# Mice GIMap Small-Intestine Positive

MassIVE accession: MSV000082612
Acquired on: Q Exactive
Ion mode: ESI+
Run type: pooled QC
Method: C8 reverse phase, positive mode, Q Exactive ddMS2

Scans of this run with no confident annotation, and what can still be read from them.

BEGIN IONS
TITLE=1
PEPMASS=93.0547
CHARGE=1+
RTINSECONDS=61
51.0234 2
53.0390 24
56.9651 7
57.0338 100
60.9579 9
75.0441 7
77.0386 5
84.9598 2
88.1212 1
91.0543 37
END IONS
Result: [M+H]+ of C3H8O3, probably Glycerol, OCC(O)CO. Class: Organooxygen compounds.
Chance of each structure for C3H8O3 [M+H]+: Glycerol, OCC(O)CO, p=0.76; none of these, p=0.24
Peak formulas, by exact mass: 75.0441: C3H7O2+ (loss of H2O); 57.0338: C3H5O+ (loss of 2 H2O)

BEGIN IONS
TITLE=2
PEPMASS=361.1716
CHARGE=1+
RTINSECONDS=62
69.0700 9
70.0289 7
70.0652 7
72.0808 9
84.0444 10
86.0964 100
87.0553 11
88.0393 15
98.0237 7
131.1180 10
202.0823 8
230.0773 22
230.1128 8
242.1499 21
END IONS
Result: Tentatively Asn-Asp-Ile, CCC(C)C(NC(=O)C(CC(=O)O)NC(=O)C(N)CC(N)=O)C(=O)O or a related isomer (C14H24N4O7, [M+H]+). Class: Polypeptides.
Chance of each structure for C14H24N4O7 [M+H]+: Asn-Asp-Ile, CCC(C)C(NC(=O)C(CC(=O)O)NC(=O)C(N)CC(N)=O)C(=O)O, p=0.26; Asn-Asp-Leu, CC(C)CC(NC(=O)C(CC(=O)O)NC(=O)C(N)CC(N)=O)C(=O)O, p=0.05; none of these, p=0.69
Peak formulas, by exact mass: 242.1499: C11H20N3O3+; 230.1128: C9H16N3O4+; 230.0773: C8H12N3O5+; 202.0823: C7H12N3O4+; 131.1180: C6H15N2O+; 98.0237: C4H4NO2+; 88.0393: C3H6NO2+; 87.0553: C3H7N2O+; 86.0964: C5H12N+; 84.0444: C4H6NO+; 72.0808: C4H10N+; 70.0652: C4H8N+; 70.0289: C3H4NO+; 69.0700: C5H9+

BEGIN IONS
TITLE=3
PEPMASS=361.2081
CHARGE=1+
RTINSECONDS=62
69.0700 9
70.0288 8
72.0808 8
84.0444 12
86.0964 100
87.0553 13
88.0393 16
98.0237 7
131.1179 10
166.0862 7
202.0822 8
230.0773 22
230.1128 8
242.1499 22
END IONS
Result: Tentatively Ile-Gln-Thr, CCC(C)C(N)C(=O)NC(CCC(N)=O)C(=O)NC(C(=O)O)C(C)O or a related isomer (C15H28N4O6, [M+H]+).
Chance of each structure for C15H28N4O6 [M+H]+: Ile-Gln-Thr, CCC(C)C(N)C(=O)NC(CCC(N)=O)C(=O)NC(C(=O)O)C(C)O, p=0.25; Leu-Gln-Thr, CC(C)CC(N)C(=O)NC(CCC(N)=O)C(=O)NC(C(=O)O)C(C)O, p=0.07; none of these, p=0.68
Peak formulas, by exact mass: 242.1499: C11H20N3O3+; 230.1128: C9H16N3O4+; 230.0773: C8H12N3O5+; 202.0822: C7H12N3O4+; 166.0862: C9H12NO2+; 131.1179: C6H15N2O+; 98.0237: C4H4NO2+; 88.0393: C3H6NO2+; 87.0553: C3H7N2O+; 86.0964: C5H12N+; 84.0444: C4H6NO+; 72.0808: C4H10N+; 70.0288: C3H4NO+; 69.0700: C5H9+

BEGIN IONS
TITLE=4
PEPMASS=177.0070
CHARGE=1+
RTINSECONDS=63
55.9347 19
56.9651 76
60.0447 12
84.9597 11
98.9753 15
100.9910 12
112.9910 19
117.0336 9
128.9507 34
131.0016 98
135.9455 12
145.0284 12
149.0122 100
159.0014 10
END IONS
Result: Reads as inorganic or metal-containing ion.

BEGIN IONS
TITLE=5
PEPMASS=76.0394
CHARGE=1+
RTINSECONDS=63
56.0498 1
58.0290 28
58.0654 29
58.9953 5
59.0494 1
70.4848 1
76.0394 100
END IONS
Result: C2H6NO2+; most likely C2H5NO2 as [M+H]+. No structure assigned.

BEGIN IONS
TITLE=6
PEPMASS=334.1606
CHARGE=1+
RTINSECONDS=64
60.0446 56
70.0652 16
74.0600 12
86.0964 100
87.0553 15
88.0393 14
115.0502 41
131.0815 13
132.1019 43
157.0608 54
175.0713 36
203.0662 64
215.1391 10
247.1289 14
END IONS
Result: Tentatively Ser-Asp-Ile, CCC(C)C(NC(=O)C(CC(=O)O)NC(=O)C(N)CO)C(=O)O or a related isomer (C13H23N3O7, [M+H]+). Class: Polypeptides.
Chance of each structure for C13H23N3O7 [M+H]+: Ser-Asp-Ile, CCC(C)C(NC(=O)C(CC(=O)O)NC(=O)C(N)CO)C(=O)O, p=0.28; Ser-Asp-Leu, CC(C)CC(NC(=O)C(CC(=O)O)NC(=O)C(N)CO)C(=O)O, p=0.07; none of these, p=0.65
Peak formulas, by exact mass: 247.1289: C10H19N2O5+ (loss of C3H5NO2); 215.1391: C10H19N2O3+; 203.0662: C7H11N2O5+; 175.0713: C6H11N2O4+; 157.0608: C6H9N2O3+; 132.1019: C6H14NO2+; 131.0815: C5H11N2O2+; 115.0502: C4H7N2O2+; 88.0393: C3H6NO2+; 87.0553: C3H7N2O+; 86.0964: C5H12N+; 74.0600: C3H8NO+; 70.0652: C4H8N+; 60.0446: C2H6NO+

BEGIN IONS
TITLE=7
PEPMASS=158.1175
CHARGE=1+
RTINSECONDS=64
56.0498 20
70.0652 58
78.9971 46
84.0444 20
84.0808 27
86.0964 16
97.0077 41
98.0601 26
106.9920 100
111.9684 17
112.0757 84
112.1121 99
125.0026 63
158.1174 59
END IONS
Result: The ion is C8H16NO2+.
Peak formulas, by exact mass: 158.1174: C8H16NO2+ precursor; 112.1121: C7H14N+ (loss of CH2O2); 112.0757: C6H10NO+ (loss of C2H6O); 98.0601: C5H8NO+ (loss of C3H8O); 86.0964: C5H12N+ (loss of C3H4O2); 84.0808: C5H10N+ (loss of C3H6O2); 84.0444: C4H6NO+ (loss of C4H10O); 70.0652: C4H8N+ (loss of C4H8O2); 56.0498: C3H6N+

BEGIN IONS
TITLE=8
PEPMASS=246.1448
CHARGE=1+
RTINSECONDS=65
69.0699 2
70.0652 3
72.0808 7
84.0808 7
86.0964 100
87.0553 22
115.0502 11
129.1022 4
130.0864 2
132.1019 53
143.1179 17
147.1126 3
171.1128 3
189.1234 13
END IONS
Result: Tentatively Gly-Gly-Leu, CC(C)CC(NC(=O)CNC(=O)CN)C(=O)O or a related isomer (C10H19N3O4, [M+H]+). Class: Carboxylic acids and derivatives.
Chance of each structure for C10H19N3O4 [M+H]+: Gly-Gly-Leu, CC(C)CC(NC(=O)CNC(=O)CN)C(=O)O, p=0.61; Gly-Gly-Ile, CCC(C)C(NC(=O)CNC(=O)CN)C(=O)O, p=0.04; none of these, p=0.35
Peak formulas, by exact mass: 189.1234: C8H17N2O3+ (loss of C2H3NO); 143.1179: C7H15N2O+; 132.1019: C6H14NO2+; 129.1022: C6H13N2O+; 115.0502: C4H7N2O2+; 87.0553: C3H7N2O+; 86.0964: C5H12N+; 84.0808: C5H10N+; 72.0808: C4H10N+

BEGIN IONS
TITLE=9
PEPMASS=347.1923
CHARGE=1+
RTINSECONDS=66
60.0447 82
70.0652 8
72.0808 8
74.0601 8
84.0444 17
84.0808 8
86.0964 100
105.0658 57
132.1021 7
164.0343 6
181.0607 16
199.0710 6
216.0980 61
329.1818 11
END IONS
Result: Tentatively Ser-Gln-Ile, CCC(C)C(NC(=O)C(CCC(N)=O)NC(=O)C(N)CO)C(=O)O or a related isomer (C14H26N4O6, [M+H]+). Class: Carboxylic acids and derivatives.
Chance of each structure for C14H26N4O6 [M+H]+: Ser-Gln-Ile, CCC(C)C(NC(=O)C(CCC(N)=O)NC(=O)C(N)CO)C(=O)O, p=0.13; Ser-Gln-Leu, CC(C)CC(NC(=O)C(CCC(N)=O)NC(=O)C(N)CO)C(=O)O, p=0.10; none of these, p=0.77
Peak formulas, by exact mass: 329.1818: C14H25N4O5+ (loss of H2O); 216.0980: C8H14N3O4+; 199.0710: C8H11N2O4+; 181.0607: C8H9N2O3+; 164.0343: C8H6NO3+; 132.1021: C6H14NO2+; 105.0658: C3H9N2O2+; 86.0964: C5H12N+; 84.0808: C5H10N+; 84.0444: C4H6NO+; 74.0601: C3H8NO+; 72.0808: C4H10N+; 70.0652: C4H8N+; 60.0447: C2H6NO+

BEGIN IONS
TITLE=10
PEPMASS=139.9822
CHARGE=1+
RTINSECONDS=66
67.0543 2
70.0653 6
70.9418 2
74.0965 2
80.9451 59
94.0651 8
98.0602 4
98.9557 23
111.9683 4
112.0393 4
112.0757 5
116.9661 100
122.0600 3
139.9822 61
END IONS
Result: Reads as inorganic or metal-containing ion.

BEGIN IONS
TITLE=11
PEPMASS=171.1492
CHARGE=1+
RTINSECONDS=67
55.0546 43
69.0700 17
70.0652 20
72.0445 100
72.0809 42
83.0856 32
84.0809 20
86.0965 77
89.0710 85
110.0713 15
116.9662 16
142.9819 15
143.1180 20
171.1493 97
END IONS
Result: C9H19N2O+; most likely C9H18N2O as [M+H]+. No structure assigned.
Chance of each structure for C9H18N2O [M+H]+: 3-Cyclohexyl-1,1-dimethylurea, CN(C)C(=O)NC1CCCCC1, p=0.15; [(E)-hex-2-enyl] N,N-dimethylcarbamimidate, CCCC=CCOC(=N)N(C)C, p=0.04; none of these, p=0.81
Peak formulas, by exact mass: 171.1493: C9H19N2O+ precursor; 143.1180: C7H15N2O+ (loss of C2H4); 89.0710: C3H9N2O+ (loss of C6H10); 86.0965: C5H12N+ (loss of C4H7NO); 84.0809: C5H10N+ (loss of C4H9NO); 83.0856: C6H11+ (loss of C3H8N2O); 72.0809: C4H10N+ (loss of C5H9NO); 72.0445: C3H6NO+ (loss of C6H13N); 70.0652: C4H8N+; 69.0700: C5H9+; 55.0546: C4H7+

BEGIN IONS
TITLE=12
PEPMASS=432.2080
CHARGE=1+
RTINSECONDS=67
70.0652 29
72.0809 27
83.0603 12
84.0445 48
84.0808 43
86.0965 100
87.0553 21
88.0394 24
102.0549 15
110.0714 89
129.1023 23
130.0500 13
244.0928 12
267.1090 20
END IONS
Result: C17H30N5O8+; most likely C17H29N5O8 as [M+H]+. No structure assigned. This scan alone may not settle the call.
Peak formulas, by exact mass: 267.1090: C11H15N4O4+; 244.0928: C9H14N3O5+; 130.0500: C5H8NO3+; 129.1023: C6H13N2O+; 110.0714: C5H8N3+; 102.0549: C4H8NO2+; 88.0394: C3H6NO2+; 87.0553: C3H7N2O+; 86.0965: C5H12N+; 84.0808: C5H10N+; 84.0445: C4H6NO+; 83.0603: C4H7N2+; 72.0809: C4H10N+; 70.0652: C4H8N+

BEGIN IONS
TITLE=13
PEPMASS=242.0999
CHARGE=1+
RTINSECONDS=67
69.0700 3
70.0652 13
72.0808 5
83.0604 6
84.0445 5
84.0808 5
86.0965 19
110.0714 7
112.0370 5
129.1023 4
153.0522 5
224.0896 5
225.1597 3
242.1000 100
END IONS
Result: Tentatively pantothenic acid, CC(C)(CO)C(O)C(=O)NCCC(=O)O (C9H17NO5, [M+Na]+).
Chance of each structure for C9H17NO5 [M+Na]+: pantothenic acid, CC(C)(CO)C(O)C(=O)NCCC(=O)O, p=0.66; none of these, p=0.34
Peak formulas, by exact mass: 242.1000: C9H17NNaO5+ precursor; 224.0896: C9H15NNaO4+ (loss of H2O); 153.0522: C6H10NaO3+ (loss of C3H7NO2); 112.0370: C3H7NNaO2+; 86.0965: C5H12N+; 84.0808: C5H10N+; 84.0445: C4H6NO+; 72.0808: C4H10N+; 70.0652: C4H8N+; 69.0700: C5H9+

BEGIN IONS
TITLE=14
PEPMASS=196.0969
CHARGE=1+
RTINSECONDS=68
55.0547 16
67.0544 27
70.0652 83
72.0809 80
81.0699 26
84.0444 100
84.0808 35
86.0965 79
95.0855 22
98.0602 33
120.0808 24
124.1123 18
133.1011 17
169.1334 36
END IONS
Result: Ion formula probably C10H14NO3+.
Chance of each structure for C10H13NO3 [M+H]+: CC12C(=O)NC(=O)C1(C)C1CCC2O1, p=0.07; 5-(6-methylcyclohex-3-en-1-yl)-1,3-oxazolidine-2,4-dione, CC1CC=CCC1C1OC(=O)NC1=O, p=0.05; none of these, p=0.88
Peak formulas, by exact mass: 124.1123: C8H14N+ (loss of C2O3); 120.0808: C8H10N+ (loss of C2H4O3); 98.0602: C5H8NO+ (loss of C5H6O2); 95.0855: C7H11+; 84.0808: C5H10N+; 84.0444: C4H6NO+; 81.0699: C6H9+; 72.0809: C4H10N+; 70.0652: C4H8N+; 67.0544: C5H7+; 55.0547: C4H7+

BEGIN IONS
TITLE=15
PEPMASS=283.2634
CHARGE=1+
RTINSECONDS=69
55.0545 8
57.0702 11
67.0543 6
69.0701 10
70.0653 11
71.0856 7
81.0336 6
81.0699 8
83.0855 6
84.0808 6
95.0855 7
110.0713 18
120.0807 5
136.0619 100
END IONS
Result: By mass alone: 95.0855 C7H11+, 83.0855 C6H11+, 81.0699 C6H9+, 81.0336 C5H5O+, 71.0856 C5H11+, 70.0653 C4H8N+, 69.0701 C5H9+, 67.0543 C5H7+, 57.0702 C4H9+, 55.0545 C4H7+. Formula: undetermined. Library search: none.

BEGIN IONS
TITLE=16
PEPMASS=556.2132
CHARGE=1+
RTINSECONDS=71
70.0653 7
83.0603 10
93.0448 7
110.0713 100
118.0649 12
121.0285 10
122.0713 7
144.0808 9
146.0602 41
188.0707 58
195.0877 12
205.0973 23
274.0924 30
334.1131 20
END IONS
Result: By mass alone: 144.0808 C10H10N+, 122.0713 C6H8N3+, 118.0649 C8H8N+, 110.0713 C5H8N3+, 93.0448 C5H5N2+, 83.0603 C4H7N2+, 70.0653 C4H8N+. Often a marker: 110.0713 (histidine immonium); isomers are possible. Formula: undetermined. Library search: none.

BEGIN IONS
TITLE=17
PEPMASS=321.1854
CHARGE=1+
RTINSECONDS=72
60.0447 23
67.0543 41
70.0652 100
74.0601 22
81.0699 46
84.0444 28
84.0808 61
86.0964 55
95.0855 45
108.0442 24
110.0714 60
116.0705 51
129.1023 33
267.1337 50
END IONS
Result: By mass alone: 129.1023 C6H13N2O+, 116.0705 C5H10NO2+, 110.0714 C5H8N3+, 108.0442 C6H6NO+, 95.0855 C7H11+, 86.0964 C5H12N+, 84.0808 C5H10N+, 84.0444 C4H6NO+, 81.0699 C6H9+, 74.0601 C3H8NO+, 70.0652 C4H8N+, 67.0543 C5H7+, 60.0447 C2H6NO+. Often a marker: 110.0714 (histidine immonium), 86.0964 (leucine or isoleucine immonium), 84.0808 (lysine or pipecolate immonium); isomers are possible. Formula: undetermined. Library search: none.

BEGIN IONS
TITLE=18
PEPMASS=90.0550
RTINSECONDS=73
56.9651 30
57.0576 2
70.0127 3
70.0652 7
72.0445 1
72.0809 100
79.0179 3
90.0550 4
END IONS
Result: The ion is C3H8NO2+. Possibly formed in the source. Much of the strong signal is not assigned to this ion.

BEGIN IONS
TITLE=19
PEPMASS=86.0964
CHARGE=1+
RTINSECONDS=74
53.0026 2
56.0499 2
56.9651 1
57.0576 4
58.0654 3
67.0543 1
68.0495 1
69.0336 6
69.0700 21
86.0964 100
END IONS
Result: C5H12N+; most likely C5H11N as [M+H]+. No structure assigned.
Peak formulas, by exact mass: 86.0964: C5H12N+ precursor; 69.0700: C5H9+ (loss of NH3); 58.0654: C3H8N+ (loss of C2H4); 56.0499: C3H6N+ (loss of C2H6)

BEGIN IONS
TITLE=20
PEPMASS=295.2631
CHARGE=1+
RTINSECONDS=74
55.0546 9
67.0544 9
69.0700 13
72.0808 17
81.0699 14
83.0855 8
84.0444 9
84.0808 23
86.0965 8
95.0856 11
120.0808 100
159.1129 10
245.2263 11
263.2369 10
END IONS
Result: By mass alone: 95.0856 C7H11+, 86.0965 C5H12N+, 84.0808 C5H10N+, 84.0444 C4H6NO+, 83.0855 C6H11+, 81.0699 C6H9+, 72.0808 C4H10N+, 69.0700 C5H9+, 67.0544 C5H7+, 55.0546 C4H7+. Often a marker: 84.0808 (lysine or pipecolate immonium); isomers are possible. Formula: undetermined. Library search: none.

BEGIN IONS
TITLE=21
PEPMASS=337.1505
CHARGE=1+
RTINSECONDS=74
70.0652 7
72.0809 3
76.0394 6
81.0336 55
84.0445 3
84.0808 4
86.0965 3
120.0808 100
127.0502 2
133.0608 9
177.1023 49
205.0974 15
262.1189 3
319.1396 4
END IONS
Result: Tentatively NCC(=O)NC(Cc1ccccc1)C(=O)NCC(=O)NCC(=O)O or a related isomer (C15H20N4O5, [M+H]+). Class: Polypeptides.
Chance of each structure for C15H20N4O5 [M+H]+: NCC(=O)NC(Cc1ccccc1)C(=O)NCC(=O)NCC(=O)O, p=0.65; none of these, p=0.35
Peak formulas, by exact mass: 319.1396: C15H19N4O4+ (loss of H2O); 205.0974: C11H13N2O2+; 177.1023: C10H13N2O+; 133.0608: C4H9N2O3+; 120.0808: C8H10N+; 84.0808: C5H10N+; 81.0336: C5H5O+; 76.0394: C2H6NO2+; 70.0652: C4H8N+

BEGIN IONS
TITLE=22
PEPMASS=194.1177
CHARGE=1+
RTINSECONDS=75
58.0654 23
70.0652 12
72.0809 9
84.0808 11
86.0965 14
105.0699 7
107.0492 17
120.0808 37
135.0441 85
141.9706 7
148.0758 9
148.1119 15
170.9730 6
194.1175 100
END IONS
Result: C11H16NO2+; most likely C11H15NO2 as [M+H]+. No structure assigned.
Peak formulas, by exact mass: 194.1175: C11H16NO2+ precursor; 148.1119: C10H14N+ (loss of CH2O2); 148.0758: C9H10NO+ (loss of C2H6O); 135.0441: C8H7O2+ (loss of C3H9N); 120.0808: C8H10N+ (loss of C3H6O2); 107.0492: C7H7O+ (loss of C4H9NO); 105.0699: C8H9+ (loss of C3H7NO2); 86.0965: C5H12N+; 84.0808: C5H10N+; 72.0809: C4H10N+; 70.0652: C4H8N+; 58.0654: C3H8N+

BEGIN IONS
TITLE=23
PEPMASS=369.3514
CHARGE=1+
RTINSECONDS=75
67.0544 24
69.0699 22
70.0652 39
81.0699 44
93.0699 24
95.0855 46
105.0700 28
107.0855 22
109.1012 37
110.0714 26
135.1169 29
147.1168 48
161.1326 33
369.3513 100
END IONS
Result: By mass alone: 161.1326 C12H17+, 147.1168 C11H15+, 135.1169 C10H15+, 110.0714 C5H8N3+, 109.1012 C8H13+, 107.0855 C8H11+, 105.0700 C8H9+, 95.0855 C7H11+, 93.0699 C7H9+, 81.0699 C6H9+, 70.0652 C4H8N+, 69.0699 C5H9+, 67.0544 C5H7+. Often a marker: 110.0714 (histidine immonium), 70.0652 (proline immonium); isomers are possible. Formula: undetermined. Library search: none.

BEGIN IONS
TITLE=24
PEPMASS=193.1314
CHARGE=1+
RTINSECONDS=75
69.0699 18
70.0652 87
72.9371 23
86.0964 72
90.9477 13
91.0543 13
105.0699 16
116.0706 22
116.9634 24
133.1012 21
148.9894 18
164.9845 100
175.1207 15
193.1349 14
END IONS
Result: C9H18N2NaO+; most likely C9H18N2O as [M+Na]+. No structure assigned. This ion alone may not settle the call.
Peak formulas, by exact mass: 175.1207: C9H16N2Na+ (loss of H2O); 105.0699: C8H9+ (loss of CH9N2NaO); 91.0543: C7H7+; 86.0964: C5H12N+; 70.0652: C4H8N+; 69.0699: C5H9+

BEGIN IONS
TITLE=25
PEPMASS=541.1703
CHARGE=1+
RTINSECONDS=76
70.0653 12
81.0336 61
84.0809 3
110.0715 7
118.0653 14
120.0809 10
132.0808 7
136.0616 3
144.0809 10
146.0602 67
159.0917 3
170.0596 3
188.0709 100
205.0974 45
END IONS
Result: By mass alone: 144.0809 C10H10N+, 132.0808 C9H10N+, 120.0809 C8H10N+, 118.0653 C8H8N+, 110.0715 C5H8N3+, 81.0336 C5H5O+, 70.0653 C4H8N+. Formula: undetermined. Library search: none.

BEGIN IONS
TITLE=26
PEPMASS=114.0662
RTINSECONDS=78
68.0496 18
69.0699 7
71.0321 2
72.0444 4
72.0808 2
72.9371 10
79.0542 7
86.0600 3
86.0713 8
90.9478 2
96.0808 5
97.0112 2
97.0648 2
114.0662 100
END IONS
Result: The ion is C4H8N3O+.

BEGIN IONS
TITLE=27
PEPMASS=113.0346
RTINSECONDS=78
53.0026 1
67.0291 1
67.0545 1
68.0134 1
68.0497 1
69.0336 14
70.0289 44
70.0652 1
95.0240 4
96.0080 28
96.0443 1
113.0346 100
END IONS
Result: Tentatively Uracil, O=c1cc[nH]c(=O)[nH]1 or a related isomer (C4H4N2O2, [M+H]+). Class: Diazines.
Chance of each structure for C4H4N2O2 [M+H]+: Uracil, O=c1cc[nH]c(=O)[nH]1, p=0.40; none of these, p=0.60
Peak formulas, by exact mass: 113.0346: C4H5N2O2+ precursor; 96.0080: C4H2NO2+ (loss of NH3); 95.0240: C4H3N2O+ (loss of H2O); 70.0289: C3H4NO+ (loss of HNCO)

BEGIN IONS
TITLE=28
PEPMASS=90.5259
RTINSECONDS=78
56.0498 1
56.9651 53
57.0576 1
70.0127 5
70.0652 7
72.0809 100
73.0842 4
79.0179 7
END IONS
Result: Formula: undetermined. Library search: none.

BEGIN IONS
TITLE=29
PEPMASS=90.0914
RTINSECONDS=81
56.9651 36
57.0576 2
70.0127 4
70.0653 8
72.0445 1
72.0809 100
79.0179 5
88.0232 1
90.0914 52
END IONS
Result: Tentatively Dimethylethanolamine, CN(C)CCO or a related isomer (C4H11NO, [M+H]+). Class: Organonitrogen compounds.
Chance of each structure for C4H11NO [M+H]+: Dimethylethanolamine, CN(C)CCO, p=0.49; none of these, p=0.51
Peak formulas, by exact mass: 90.0914: C4H12NO+ precursor; 72.0809: C4H10N+ (loss of H2O)
